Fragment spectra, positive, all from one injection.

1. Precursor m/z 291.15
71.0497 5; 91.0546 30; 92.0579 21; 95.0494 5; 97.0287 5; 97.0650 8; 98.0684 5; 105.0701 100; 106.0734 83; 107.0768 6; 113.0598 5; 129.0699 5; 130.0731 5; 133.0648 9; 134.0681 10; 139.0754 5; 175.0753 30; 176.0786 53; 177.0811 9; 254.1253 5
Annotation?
Tentative composition C17H21O4+. The selected precursor is its M+2 isotope peak. Retention time: 3.7 min.

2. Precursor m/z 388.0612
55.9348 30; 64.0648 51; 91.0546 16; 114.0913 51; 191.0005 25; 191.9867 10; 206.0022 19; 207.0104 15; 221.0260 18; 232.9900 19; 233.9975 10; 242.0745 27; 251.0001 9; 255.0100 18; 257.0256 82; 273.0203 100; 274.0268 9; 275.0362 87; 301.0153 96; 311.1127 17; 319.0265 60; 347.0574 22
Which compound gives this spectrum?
Probably not a sample metabolite as such: iron adduct ion, FeC18H20O6+. Retention time: 3.7 min.

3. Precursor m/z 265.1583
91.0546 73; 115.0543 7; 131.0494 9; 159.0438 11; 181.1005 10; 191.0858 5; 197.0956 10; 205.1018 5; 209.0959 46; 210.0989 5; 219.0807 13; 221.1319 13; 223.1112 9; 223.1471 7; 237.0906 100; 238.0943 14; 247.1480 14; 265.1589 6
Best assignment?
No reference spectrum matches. Formula: undetermined. By mass alone: 115.0543 C9H7+, 91.0546 C7H7+. Retention time: 3.7 min.

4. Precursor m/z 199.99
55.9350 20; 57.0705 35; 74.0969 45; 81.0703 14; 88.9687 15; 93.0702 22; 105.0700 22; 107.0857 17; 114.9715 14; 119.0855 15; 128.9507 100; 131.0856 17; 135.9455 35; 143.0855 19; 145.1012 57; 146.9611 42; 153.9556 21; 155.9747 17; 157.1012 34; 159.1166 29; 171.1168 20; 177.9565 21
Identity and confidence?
Probably not a sample metabolite as such: iron adduct ion, FeC4H13O3Cl+. Retention time: 3.7 min.

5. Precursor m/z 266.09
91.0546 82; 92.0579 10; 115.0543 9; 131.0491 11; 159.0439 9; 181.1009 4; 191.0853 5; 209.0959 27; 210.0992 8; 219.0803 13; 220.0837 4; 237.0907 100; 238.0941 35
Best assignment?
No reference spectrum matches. Formula: undetermined. By mass alone: 115.0543 C9H7+, 91.0546 C7H7+. Retention time: 3.7 min.

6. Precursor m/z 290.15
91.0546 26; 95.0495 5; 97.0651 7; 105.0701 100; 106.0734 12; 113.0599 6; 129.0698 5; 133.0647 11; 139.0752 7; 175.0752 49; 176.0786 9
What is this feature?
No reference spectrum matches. Formula: undetermined. By mass alone: 129.0698 C10H9+, 113.0599 C6H9O2+, 105.0701 C8H9+, 97.0651 C6H9O+, 91.0546 C7H7+. Retention time: 3.7 min.

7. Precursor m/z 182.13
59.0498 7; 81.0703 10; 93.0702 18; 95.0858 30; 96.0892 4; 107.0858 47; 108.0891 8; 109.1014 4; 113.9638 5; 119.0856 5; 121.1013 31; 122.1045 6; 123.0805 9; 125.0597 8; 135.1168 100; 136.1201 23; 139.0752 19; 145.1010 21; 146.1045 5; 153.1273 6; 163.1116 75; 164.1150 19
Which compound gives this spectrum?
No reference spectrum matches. Formula: undetermined. By mass alone: 153.1273 C10H17O+, 125.0597 C7H9O2+, 123.0805 C8H11O+, 107.0858 C8H11+, 95.0858 C7H11+, 93.0702 C7H9+, 81.0703 C6H9+, 59.0498 C3H7O+. Retention time: 3.7 min.

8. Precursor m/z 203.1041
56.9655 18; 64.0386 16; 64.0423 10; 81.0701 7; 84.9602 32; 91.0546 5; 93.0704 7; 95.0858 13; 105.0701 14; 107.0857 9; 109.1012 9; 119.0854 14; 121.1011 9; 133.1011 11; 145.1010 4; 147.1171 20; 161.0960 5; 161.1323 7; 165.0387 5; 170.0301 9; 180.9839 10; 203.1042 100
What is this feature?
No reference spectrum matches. Formula: undetermined. By mass alone: 147.1171 C11H15+, 119.0854 C9H11+, 109.1012 C8H13+, 107.0857 C8H11+, 105.0701 C8H9+, 95.0858 C7H11+, 93.0704 C7H9+, 81.0701 C6H9+. Retention time: 3.7 min.

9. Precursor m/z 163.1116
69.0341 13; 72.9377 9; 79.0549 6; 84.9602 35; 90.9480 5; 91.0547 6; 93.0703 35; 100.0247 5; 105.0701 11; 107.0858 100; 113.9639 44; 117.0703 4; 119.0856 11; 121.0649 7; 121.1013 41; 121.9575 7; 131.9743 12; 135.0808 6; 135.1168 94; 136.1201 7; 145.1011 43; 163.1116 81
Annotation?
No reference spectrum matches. Formula: undetermined. By mass alone: 145.1011 C11H13+, 121.0649 C8H9O+, 119.0856 C9H11+, 107.0858 C8H11+, 105.0701 C8H9+, 93.0703 C7H9+, 91.0547 C7H7+, 69.0341 C4H5O+. Retention time: 3.7 min.

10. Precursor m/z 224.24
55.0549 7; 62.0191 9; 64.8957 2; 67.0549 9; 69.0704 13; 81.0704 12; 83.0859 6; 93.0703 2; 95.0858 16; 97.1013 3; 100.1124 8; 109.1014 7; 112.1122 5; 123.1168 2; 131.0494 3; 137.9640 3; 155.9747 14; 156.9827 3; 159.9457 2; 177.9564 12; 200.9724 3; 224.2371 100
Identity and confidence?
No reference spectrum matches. Formula: undetermined. Retention time: 3.7 min.

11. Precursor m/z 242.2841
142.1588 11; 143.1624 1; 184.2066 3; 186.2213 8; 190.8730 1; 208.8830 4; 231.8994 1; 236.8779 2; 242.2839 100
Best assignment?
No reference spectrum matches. Formula: undetermined. By mass alone: 142.1588 C9H20N+. Retention time: 3.7 min.

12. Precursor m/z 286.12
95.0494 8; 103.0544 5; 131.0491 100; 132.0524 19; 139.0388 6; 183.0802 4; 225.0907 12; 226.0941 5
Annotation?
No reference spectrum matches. Formula: undetermined. By mass alone: 139.0388 C7H7O3+, 95.0494 C6H7O+. Retention time: 3.7 min.

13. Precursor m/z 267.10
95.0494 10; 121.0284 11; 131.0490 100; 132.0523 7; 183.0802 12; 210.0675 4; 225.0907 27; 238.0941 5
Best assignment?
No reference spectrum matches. Formula: undetermined. By mass alone: 95.0494 C6H7O+. Retention time: 3.8 min.

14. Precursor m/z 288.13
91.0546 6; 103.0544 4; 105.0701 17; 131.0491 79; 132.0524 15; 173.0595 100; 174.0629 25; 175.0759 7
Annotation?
Tentative composition C17H19O4+. The selected precursor is its M+1 isotope peak. Retention time: 3.8 min.

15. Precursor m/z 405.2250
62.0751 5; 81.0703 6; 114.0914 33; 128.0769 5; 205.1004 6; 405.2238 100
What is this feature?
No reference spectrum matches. Formula: undetermined. By mass alone: 114.0914 C6H12NO+, 81.0703 C6H9+. Retention time: 3.8 min.

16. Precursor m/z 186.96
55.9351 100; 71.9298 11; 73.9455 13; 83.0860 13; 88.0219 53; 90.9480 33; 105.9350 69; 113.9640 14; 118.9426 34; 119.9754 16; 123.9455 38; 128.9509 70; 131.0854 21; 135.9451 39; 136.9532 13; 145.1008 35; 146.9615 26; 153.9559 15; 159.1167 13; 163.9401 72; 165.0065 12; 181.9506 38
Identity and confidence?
Reads as inorganic or metal-containing ion. Retention time: 3.8 min.

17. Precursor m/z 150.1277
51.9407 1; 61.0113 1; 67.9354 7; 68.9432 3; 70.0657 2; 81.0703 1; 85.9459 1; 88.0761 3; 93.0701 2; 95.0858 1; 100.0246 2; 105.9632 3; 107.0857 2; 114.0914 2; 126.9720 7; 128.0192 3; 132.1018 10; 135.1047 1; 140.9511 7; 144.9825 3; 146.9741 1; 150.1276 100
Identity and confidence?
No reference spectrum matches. Formula: undetermined. By mass alone: 107.0857 C8H11+, 95.0858 C7H11+, 93.0701 C7H9+, 81.0703 C6H9+, 70.0657 C4H8N+. Retention time: 3.8 min.

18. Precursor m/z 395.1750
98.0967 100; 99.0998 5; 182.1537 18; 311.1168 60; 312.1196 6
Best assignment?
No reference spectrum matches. Formula: undetermined. By mass alone: 98.0967 C6H12N+. Retention time: 3.8 min.

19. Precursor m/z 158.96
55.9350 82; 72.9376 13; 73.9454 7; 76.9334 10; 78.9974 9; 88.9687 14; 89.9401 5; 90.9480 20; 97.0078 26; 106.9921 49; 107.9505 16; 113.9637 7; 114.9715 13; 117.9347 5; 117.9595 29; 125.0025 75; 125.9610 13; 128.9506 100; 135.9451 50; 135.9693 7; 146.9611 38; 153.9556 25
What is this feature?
Reads as inorganic or metal-containing ion. Retention time: 3.8 min.

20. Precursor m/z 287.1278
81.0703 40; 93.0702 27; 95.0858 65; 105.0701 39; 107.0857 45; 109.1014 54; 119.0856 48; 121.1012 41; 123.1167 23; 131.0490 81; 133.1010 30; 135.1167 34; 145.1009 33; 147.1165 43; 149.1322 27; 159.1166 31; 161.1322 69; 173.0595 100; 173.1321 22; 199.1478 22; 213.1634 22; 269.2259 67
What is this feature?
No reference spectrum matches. Formula: undetermined. By mass alone: 161.1322 C12H17+, 147.1165 C11H15+, 119.0856 C9H11+, 109.1014 C8H13+, 107.0857 C8H11+, 105.0701 C8H9+, 95.0858 C7H11+, 81.0703 C6H9+. Retention time: 3.8 min.

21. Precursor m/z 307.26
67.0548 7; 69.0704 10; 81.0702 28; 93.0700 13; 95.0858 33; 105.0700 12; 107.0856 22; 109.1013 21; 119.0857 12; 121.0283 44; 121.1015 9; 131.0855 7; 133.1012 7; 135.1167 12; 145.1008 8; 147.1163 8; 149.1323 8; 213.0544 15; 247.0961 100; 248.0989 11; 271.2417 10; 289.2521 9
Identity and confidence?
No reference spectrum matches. Formula: undetermined. By mass alone: 107.0856 C8H11+, 105.0700 C8H9+, 95.0858 C7H11+, 93.0700 C7H9+, 81.0702 C6H9+, 69.0704 C5H9+, 67.0548 C5H7+. Retention time: 3.8 min.

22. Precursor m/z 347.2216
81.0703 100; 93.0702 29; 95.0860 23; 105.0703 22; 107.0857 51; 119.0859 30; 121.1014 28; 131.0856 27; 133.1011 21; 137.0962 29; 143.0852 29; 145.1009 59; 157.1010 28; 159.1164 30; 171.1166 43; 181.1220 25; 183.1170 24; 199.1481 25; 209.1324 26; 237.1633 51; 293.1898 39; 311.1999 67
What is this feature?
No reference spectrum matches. Formula: undetermined. By mass alone: 171.1166 C13H15+, 145.1009 C11H13+, 143.0852 C11H11+, 137.0962 C9H13O+, 119.0859 C9H11+, 107.0857 C8H11+, 93.0702 C7H9+, 81.0703 C6H9+. Retention time: 3.9 min.

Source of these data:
Source: Euphorbiaceae
Acquired on: Q-Exactive Plus
Preparation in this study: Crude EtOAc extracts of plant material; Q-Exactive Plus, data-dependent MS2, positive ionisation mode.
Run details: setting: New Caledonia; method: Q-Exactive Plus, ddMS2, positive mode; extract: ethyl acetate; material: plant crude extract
Study: New Caledonian Euphorbiaceae part1
